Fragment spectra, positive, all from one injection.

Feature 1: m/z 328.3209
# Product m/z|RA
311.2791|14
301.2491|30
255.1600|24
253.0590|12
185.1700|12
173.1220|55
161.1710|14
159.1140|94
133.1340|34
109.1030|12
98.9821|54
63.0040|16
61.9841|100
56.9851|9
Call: Best ion formula, uncertain: C20H42NO2+. Some main peaks are unassigned, so the spectrum may be mixed. Observed at 18.5 min.

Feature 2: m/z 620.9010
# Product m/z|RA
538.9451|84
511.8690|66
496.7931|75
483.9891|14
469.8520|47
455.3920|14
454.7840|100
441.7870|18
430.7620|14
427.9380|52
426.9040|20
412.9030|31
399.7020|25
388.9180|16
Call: Likely inorganic or metal-containing ion. Observed at 18.5 min.

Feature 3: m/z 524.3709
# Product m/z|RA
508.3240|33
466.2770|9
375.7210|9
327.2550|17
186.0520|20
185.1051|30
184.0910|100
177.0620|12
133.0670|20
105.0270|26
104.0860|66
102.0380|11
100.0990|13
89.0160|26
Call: Composition C26H55NO7P+; not identified further. A better scan would help confirm this. Some main peaks are unassigned, so the spectrum may be mixed. Observed at 18.5 min.

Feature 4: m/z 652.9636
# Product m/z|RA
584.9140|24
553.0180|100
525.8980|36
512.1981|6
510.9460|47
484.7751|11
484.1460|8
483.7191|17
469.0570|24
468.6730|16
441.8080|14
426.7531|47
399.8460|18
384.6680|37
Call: Likely inorganic or metal-containing ion. Observed at 18.4 min.

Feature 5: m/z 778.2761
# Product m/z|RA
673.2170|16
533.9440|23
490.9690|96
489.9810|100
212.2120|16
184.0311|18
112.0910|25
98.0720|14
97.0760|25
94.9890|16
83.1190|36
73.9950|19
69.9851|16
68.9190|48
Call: No confident formula. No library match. Observed at 18.5 min.

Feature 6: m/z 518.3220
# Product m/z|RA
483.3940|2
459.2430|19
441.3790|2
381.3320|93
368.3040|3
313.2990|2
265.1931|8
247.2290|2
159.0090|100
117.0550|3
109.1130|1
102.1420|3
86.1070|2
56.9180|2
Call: Composition C24H50NNaO7P+; not identified further. This ion alone may not settle the call. Observed at 18.4 min.

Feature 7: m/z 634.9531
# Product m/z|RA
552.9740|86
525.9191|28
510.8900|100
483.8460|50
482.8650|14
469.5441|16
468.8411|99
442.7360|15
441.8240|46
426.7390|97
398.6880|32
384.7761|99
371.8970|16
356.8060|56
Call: Likely inorganic or metal-containing ion. Observed at 18.5 min.

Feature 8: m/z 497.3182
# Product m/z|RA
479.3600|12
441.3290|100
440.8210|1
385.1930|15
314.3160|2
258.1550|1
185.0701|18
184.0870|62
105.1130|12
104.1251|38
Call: Best ion formula, uncertain: C31H46O3P+. This ion alone may not settle the call. Observed at 18.5 min.

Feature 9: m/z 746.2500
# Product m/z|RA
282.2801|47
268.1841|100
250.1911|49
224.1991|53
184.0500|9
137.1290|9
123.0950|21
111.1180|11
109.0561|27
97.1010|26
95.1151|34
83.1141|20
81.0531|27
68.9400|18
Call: No confident formula. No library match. Observed at 18.4 min.

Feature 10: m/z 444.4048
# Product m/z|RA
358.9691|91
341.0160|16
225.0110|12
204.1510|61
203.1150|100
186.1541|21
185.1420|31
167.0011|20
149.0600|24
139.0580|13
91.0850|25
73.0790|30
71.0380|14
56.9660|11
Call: Best ion formula, uncertain: C26H54NO4+. Some main peaks are unassigned, so the spectrum may be mixed. Observed at 18.5 min.

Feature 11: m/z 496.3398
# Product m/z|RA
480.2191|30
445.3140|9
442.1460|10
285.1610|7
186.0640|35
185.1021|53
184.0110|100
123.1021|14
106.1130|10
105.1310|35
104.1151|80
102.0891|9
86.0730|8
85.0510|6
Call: Composition C24H51NO7P+; not identified further. A better scan would help confirm this. Some main peaks are unassigned, so the spectrum may be mixed. Observed at 18.4 min.

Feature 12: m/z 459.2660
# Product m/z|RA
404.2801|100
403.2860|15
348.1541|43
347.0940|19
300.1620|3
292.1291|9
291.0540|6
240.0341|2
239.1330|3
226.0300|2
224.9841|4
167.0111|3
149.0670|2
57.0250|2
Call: Likely siloxane background ion. A better scan would help confirm this. Observed at 18.5 min.

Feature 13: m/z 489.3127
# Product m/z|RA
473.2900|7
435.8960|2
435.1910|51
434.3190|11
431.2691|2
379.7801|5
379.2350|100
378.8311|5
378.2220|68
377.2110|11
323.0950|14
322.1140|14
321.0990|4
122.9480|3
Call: Composition C29H46O4P+; not identified further. A better scan would help confirm this. Some main peaks are unassigned, so the spectrum may be mixed. Observed at 18.4 min.

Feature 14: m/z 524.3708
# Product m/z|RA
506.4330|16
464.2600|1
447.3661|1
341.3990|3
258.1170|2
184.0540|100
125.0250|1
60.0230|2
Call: Best ion formula, uncertain: C26H55NO7P+. A better scan would help confirm this. Some main peaks are unassigned, so the spectrum may be mixed. Observed at 18.4 min.

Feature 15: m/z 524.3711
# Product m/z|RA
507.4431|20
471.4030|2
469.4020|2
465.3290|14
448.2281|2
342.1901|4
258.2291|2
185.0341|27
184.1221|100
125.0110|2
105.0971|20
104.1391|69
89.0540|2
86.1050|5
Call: Best ion formula, uncertain: C26H55NO7P+. A better scan would help confirm this. Some main peaks are unassigned, so the spectrum may be mixed. Observed at 18.5 min.

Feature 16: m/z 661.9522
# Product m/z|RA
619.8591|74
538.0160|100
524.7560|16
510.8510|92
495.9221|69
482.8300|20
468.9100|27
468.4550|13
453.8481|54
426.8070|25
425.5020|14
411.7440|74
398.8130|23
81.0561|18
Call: Likely inorganic or metal-containing ion. Observed at 18.5 min.

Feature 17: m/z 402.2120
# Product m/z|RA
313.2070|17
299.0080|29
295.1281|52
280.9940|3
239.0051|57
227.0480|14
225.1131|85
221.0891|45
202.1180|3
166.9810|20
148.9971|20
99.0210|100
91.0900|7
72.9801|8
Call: Likely siloxane background ion. A better scan would help confirm this. Observed at 18.5 min.

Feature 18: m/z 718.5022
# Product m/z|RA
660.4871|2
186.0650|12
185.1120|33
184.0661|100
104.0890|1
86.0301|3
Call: Best ion formula, uncertain: C38H73NO9P+. A better scan would help confirm this. Observed at 18.5 min.

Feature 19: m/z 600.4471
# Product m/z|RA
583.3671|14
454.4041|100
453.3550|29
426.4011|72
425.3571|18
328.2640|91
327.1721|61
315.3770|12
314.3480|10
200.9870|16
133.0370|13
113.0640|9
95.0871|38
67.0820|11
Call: Peaks explained: 454.4041 C31H52NO+, 453.3550 C27H49O5+. Best ion formula, uncertain: C33H62NO8+. Observed at 18.4 min.

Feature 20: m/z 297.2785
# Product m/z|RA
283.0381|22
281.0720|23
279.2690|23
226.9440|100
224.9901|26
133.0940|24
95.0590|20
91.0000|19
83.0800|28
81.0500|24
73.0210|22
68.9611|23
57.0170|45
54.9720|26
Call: Best ion formula, uncertain: C19H37O2+. Some main peaks are unassigned, so the spectrum may be mixed. Observed at 18.4 min.

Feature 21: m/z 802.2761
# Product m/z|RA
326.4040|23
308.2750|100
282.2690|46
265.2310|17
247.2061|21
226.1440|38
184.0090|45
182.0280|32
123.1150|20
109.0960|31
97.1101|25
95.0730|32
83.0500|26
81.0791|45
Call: Best ion formula, uncertain: C35H48NO20+. Some main peaks are unassigned, so the spectrum may be mixed. Observed at 18.4 min.

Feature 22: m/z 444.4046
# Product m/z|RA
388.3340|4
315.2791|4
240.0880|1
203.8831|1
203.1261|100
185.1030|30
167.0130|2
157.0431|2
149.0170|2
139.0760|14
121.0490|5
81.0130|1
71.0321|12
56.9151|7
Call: Best ion formula, uncertain: C26H54NO4+. Observed at 18.5 min.

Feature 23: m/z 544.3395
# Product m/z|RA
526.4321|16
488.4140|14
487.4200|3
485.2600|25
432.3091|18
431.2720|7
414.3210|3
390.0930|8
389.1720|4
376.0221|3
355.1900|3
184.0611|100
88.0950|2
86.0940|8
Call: Composition C28H51NO7P+; not identified further. A better scan would help confirm this. Observed at 18.4 min.

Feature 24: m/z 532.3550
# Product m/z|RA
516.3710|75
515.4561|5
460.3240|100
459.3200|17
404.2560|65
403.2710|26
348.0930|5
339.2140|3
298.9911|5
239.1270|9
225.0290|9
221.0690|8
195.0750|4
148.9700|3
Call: Best ion formula, uncertain: C31H51NO4P+. This ion alone may not settle the call. Some main peaks are unassigned, so the spectrum may be mixed. Observed at 18.5 min.

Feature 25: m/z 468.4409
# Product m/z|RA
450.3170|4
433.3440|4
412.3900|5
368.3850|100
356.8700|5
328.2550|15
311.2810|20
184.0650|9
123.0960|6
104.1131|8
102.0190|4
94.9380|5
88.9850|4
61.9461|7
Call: Composition C29H58NO3+; not identified further. A better scan would help confirm this. Observed at 18.4 min.

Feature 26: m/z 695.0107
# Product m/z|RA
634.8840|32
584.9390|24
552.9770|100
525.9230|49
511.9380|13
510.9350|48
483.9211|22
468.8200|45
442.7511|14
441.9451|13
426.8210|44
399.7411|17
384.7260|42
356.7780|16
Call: Likely inorganic or metal-containing ion. Observed at 18.5 min.

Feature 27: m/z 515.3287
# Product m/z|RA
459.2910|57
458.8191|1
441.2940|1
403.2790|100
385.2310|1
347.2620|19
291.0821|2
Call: Best ion formula, uncertain: C31H48O4P+. A better scan would help confirm this. Observed at 18.5 min.

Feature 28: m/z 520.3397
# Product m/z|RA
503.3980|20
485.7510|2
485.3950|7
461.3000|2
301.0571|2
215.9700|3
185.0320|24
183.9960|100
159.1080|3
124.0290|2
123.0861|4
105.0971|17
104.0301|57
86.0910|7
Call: Best ion formula, uncertain: C26H51NO7P+. A better scan would help confirm this. Observed at 18.4 min.

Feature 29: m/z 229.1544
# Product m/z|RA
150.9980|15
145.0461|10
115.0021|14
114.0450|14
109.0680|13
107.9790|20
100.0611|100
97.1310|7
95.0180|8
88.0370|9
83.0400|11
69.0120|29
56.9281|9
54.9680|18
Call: Best ion formula, uncertain: C11H21N2O3+. A better scan would help confirm this. Some main peaks are unassigned, so the spectrum may be mixed. Observed at 18.4 min.

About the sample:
Organism: Homo sapiens
Acquired on: Orbitrap Eclipse
Preparation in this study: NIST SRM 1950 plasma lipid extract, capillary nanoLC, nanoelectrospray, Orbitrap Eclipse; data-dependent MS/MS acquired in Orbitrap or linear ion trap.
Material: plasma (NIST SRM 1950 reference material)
Method: MS/MS in quadrupole linear ion trap
Dataset: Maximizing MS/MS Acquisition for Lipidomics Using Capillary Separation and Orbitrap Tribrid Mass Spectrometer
